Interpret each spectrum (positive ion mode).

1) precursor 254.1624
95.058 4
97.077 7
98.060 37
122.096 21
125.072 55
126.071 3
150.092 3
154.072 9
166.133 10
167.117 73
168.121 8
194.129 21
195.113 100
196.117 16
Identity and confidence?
Assigned ions: 195.113 C10H15N2O2+, 167.117 C9H15N2O+, 125.072 C6H9N2O+. Tentatively Verpacamide A, NC(N)=NCCCC1NC(=O)C2CCCN2C1=O or a related isomer (C11H19N5O2, [M+H]+). Confidence 0.67. Eluted at 0.4 min.
Structure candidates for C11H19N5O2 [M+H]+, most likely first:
- Verpacamide A, NC(N)=NCCCC1NC(=O)C2CCCN2C1=O (0.67)
- other (0.33)

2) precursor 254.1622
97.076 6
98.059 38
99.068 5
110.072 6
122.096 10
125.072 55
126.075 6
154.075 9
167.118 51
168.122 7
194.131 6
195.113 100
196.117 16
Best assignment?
Assigned ions: 195.113 C10H15N2O2+, 125.072 C6H9N2O+. Tentatively Verpacamide A, NC(N)=NCCCC1NC(=O)C2CCCN2C1=O or a related isomer (C11H19N5O2, [M+H]+). Confidence 0.67. Eluted at 0.4 min.
Structure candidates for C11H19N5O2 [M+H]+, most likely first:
- Verpacamide A, NC(N)=NCCCC1NC(=O)C2CCCN2C1=O (0.67)
- other (0.33)

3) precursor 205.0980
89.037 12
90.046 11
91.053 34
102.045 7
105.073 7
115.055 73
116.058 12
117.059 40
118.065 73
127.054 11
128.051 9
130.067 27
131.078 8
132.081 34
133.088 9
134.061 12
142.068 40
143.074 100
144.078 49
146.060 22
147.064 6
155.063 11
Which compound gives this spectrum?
Ion formula C11H13N2O2+; adduct and structure open. This scan alone may not settle the call. Eluted at 1.1 min.

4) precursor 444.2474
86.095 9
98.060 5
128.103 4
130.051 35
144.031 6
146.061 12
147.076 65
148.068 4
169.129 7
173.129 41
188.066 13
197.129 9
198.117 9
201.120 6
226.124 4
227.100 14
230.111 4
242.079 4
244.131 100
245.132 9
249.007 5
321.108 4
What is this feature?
Likely formula C19H33N5O7 ([M+H]+, ion C19H34N5O7+). This scan alone may not settle the call. Confidence 0.91. Eluted at 1.1 min.
Structure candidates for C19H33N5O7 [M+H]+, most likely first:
- CC(C)C(NC(=O)C(N)C(C)O)C(=O)N1CCCC1C(=O)NC(CCC(N)=O)C(=O)O (in silico) (0.07)
- CCC(C)C(NC(=O)C(N)CO)C(=O)N1CCCC1C(=O)NC(CCC(N)=O)C(=O)O (in silico) (0.05)
- other (0.88)

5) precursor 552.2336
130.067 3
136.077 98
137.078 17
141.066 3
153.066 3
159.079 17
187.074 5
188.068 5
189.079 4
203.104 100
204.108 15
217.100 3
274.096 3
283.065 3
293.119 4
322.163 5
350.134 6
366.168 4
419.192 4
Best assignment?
Best ion formula, uncertain: C24H34N5O10+. This scan alone may not settle the call. Eluted at 1.3 min.

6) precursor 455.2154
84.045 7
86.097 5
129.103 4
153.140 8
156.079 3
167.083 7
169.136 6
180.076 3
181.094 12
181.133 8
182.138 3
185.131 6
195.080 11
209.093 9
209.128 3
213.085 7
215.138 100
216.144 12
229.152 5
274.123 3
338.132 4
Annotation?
Ion formula C20H31N4O8+; adduct and structure open. This scan alone may not settle the call. Eluted at 2.4 min.

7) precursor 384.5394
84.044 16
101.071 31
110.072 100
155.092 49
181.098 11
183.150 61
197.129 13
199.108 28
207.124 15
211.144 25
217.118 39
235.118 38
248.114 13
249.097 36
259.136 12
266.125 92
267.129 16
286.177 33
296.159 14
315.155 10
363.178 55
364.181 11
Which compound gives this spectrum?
Fragments with one fitting formula: 155.092 C6H11N4O+, 110.072 C5H8N3+, 101.071 C4H9N2O+, 84.044 C4H6NO+. Possible markers: 110.072 (histidine immonium), 84.044 (glutamate or glutamine fragment). No confident formula. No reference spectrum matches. Eluted at 2.4 min.

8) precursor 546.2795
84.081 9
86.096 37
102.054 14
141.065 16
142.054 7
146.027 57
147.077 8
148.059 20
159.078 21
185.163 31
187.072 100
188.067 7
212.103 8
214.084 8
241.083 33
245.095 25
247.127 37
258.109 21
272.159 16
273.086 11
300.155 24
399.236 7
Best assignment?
Main product ions: 300.155 C13H22N3O5+, 258.109 C10H16N3O5+, 187.072 C7H11N2O4+, 141.065 C6H9N2O2+, 102.054 C4H8NO2+, 86.096 C5H12N+. Likely formula C23H39N5O10 ([M+H]+, ion C23H40N5O10+). Confidence 0.74. Eluted at 2.4 min.

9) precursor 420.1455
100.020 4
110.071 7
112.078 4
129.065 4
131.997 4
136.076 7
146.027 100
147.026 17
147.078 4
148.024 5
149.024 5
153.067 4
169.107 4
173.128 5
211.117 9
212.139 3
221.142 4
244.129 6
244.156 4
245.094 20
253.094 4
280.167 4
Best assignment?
Likely formula C16H25N3O8S ([M+H]+, ion C16H26N3O8S+). This scan alone may not settle the call. Confidence 0.75. Eluted at 2.4 min.

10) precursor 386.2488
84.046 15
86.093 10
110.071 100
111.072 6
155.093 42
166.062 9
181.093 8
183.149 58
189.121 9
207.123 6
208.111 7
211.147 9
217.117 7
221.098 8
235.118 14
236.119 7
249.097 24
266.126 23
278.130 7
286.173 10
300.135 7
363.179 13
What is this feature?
Fragments with one fitting formula: 155.093 C6H11N4O+, 110.071 C5H8N3+. Possible markers: 110.071 (histidine immonium). No confident formula. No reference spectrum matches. Eluted at 2.4 min.

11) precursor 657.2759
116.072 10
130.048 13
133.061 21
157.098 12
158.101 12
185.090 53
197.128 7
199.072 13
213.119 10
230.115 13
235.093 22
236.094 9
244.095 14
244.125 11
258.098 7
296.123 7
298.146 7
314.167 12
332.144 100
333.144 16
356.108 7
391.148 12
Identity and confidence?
Best ion formula, uncertain: C27H41N6O13+. This scan alone may not settle the call. Confidence 0.72. Eluted at 2.4 min.
Structure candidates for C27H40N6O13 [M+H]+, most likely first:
- CC(C)C(NC(=O)C(CC(=O)O)NC(=O)C1CCC(=O)N1)C(=O)N1CCCC1C(=O)NC(CO)C(=O)NC(CCC(=O)O)C(=O)O (in silico) (0.14)
- other (0.86)

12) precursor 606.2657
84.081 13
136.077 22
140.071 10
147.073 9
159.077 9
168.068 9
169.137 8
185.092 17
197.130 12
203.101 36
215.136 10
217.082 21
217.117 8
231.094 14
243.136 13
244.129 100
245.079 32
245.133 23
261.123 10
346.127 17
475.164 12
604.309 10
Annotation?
Likely formula C24H39N5O13 ([M+H]+, ion C24H40N5O13+). This scan alone may not settle the call. Confidence 0.85. Eluted at 2.4 min.

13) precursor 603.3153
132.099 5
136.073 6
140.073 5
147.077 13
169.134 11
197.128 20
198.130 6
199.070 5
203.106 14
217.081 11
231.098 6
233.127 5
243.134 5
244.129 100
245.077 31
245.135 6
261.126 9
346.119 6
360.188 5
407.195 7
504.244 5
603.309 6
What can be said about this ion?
Assigned ions: 245.077 C9H13N2O6+, 244.129 C10H18N3O4+, 197.128 C10H17N2O2+. [M+H]+ of C29H42N6O8; probably CC(C)C(N)C(=O)N1CCCC1C(=O)NC(Cc1ccc(O)cc1)C(=O)N1CCCC1C(=O)NC(CCC(N)=O)C(=O)O or a near isomer. Confidence 0.73. Eluted at 2.5 min.
Structure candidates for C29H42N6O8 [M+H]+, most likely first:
- CC(C)C(N)C(=O)N1CCCC1C(=O)NC(Cc1ccc(O)cc1)C(=O)N1CCCC1C(=O)NC(CCC(N)=O)C(=O)O (0.73)
- other (0.27)

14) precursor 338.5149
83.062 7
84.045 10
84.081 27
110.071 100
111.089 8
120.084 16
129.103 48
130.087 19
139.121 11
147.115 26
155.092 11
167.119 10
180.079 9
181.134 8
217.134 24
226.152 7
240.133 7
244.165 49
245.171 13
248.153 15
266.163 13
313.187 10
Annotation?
Fragments with one fitting formula: 129.103 C6H13N2O+, 110.071 C5H8N3+, 84.081 C5H10N+. Possible markers: 110.071 (histidine immonium), 84.081 (lysine or pipecolate immonium). No confident formula. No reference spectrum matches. Eluted at 2.5 min.

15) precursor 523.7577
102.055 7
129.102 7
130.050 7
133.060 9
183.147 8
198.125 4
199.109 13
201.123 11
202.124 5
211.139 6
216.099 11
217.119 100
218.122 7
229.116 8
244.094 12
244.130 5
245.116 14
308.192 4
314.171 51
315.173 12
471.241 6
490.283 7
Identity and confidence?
Fragments with one fitting formula: 130.050 C5H8NO3+, 129.102 C6H13N2O+, 102.055 C4H8NO2+. No confident formula. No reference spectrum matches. Eluted at 2.6 min.

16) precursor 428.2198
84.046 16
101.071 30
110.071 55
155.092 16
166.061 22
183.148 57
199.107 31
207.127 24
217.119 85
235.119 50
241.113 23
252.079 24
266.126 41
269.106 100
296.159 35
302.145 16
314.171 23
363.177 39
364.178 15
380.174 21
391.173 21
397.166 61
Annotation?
Fragments with one fitting formula: 155.092 C6H11N4O+, 110.071 C5H8N3+, 101.071 C4H9N2O+. Possible markers: 110.071 (histidine immonium). No confident formula. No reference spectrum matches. Eluted at 2.6 min.

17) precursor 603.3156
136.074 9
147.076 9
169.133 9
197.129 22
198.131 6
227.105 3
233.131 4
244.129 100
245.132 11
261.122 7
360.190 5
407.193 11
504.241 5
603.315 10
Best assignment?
Peaks explained: 407.193 C19H27N4O6+, 244.129 C10H18N3O4+, 197.129 C10H17N2O2+. [M+H]+ of C29H42N6O8; probably CC(C)C(N)C(=O)N1CCCC1C(=O)NC(Cc1ccc(O)cc1)C(=O)N1CCCC1C(=O)NC(CCC(N)=O)C(=O)O or a near isomer. Class: Polypeptides. Confidence 0.77. Eluted at 2.6 min.
Structure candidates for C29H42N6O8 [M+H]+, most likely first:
- CC(C)C(N)C(=O)N1CCCC1C(=O)NC(Cc1ccc(O)cc1)C(=O)N1CCCC1C(=O)NC(CCC(N)=O)C(=O)O (0.77)
- other (0.23)

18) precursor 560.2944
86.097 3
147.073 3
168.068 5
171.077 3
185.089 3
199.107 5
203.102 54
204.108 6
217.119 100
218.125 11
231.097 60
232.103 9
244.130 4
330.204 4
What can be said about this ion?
Fragments: 231.097 C9H15N2O5+, 203.102 C8H15N2O4+, 199.107 C9H15N2O3+. Likely formula C24H41N5O10 ([M+H]+, ion C24H42N5O10+). Class: Polypeptides. Confidence 0.98. Eluted at 2.6 min.
Structure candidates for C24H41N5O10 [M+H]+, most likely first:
- CCC(C)C(NC(=O)C(CCC(=O)O)NC(=O)C(N)C(C)O)C(=O)N1CCCC1C(=O)NC(C(=O)O)C(C)O (in silico) (0.12)
- CC(C)CC(NC(=O)C(CCC(=O)O)NC(=O)C(N)C(C)O)C(=O)N1CCCC1C(=O)NC(C(=O)O)C(C)O (in silico) (0.07)
- other (0.81)

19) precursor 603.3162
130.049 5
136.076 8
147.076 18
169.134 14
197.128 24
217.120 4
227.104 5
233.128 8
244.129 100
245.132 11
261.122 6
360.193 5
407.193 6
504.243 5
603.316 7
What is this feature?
Main product ions: 244.129 C10H18N3O4+, 197.128 C10H17N2O2+, 169.134 C9H17N2O+, 147.076 C5H11N2O3+. [M+H]+ of C29H42N6O8; probably CC(C)C(N)C(=O)N1CCCC1C(=O)NC(Cc1ccc(O)cc1)C(=O)N1CCCC1C(=O)NC(CCC(N)=O)C(=O)O or a near isomer. Class: Polypeptides. Confidence 0.78. Eluted at 2.6 min.
Structure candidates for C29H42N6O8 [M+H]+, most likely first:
- CC(C)C(N)C(=O)N1CCCC1C(=O)NC(Cc1ccc(O)cc1)C(=O)N1CCCC1C(=O)NC(CCC(N)=O)C(=O)O (0.78)
- other (0.22)

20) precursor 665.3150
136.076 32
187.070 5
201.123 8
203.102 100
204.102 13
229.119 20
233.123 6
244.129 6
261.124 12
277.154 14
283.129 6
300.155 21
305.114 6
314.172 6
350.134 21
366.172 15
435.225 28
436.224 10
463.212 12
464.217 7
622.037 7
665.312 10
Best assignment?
Fragment formulas: 203.102 C8H15N2O4+, 136.076 C8H10NO+. Likely formula C30H44N6O11 ([M+H]+, ion C30H45N6O11+). Confidence 0.75. Eluted at 2.6 min.

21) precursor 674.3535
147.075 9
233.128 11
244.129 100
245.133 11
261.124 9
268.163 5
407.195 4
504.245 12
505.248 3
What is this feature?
Main product ions: 504.245 C24H34N5O7+, 244.129 C10H18N3O4+. Tentatively CC(N)C(=O)NC(C(=O)N1CCCC1C(=O)NC(Cc1ccc(O)cc1)C(=O)N1CCCC1C(=O)NC(CCC(N)=O)C(=O)O)C(C)C or a related isomer (C32H47N7O9, [M+H]+). Confidence 0.51. Eluted at 2.7 min.
Structure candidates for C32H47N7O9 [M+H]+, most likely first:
- CC(N)C(=O)NC(C(=O)N1CCCC1C(=O)NC(Cc1ccc(O)cc1)C(=O)N1CCCC1C(=O)NC(CCC(N)=O)C(=O)O)C(C)C (0.51)
- other (0.49)

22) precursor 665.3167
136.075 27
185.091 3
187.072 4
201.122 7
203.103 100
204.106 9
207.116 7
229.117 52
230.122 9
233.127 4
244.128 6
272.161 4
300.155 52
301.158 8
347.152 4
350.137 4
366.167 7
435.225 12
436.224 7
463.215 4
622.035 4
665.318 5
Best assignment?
Likely formula C30H44N6O11 ([M+H]+, ion C30H45N6O11+). Class: Polypeptides. This scan alone may not settle the call. Confidence 0.84. Eluted at 2.7 min.

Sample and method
Mass spectrometer: maXis
Treatment: Chenodeoxycholic acid
Setting: bioreactor
Time: 1 h
Title: Bile Acid Bioreactor Samples
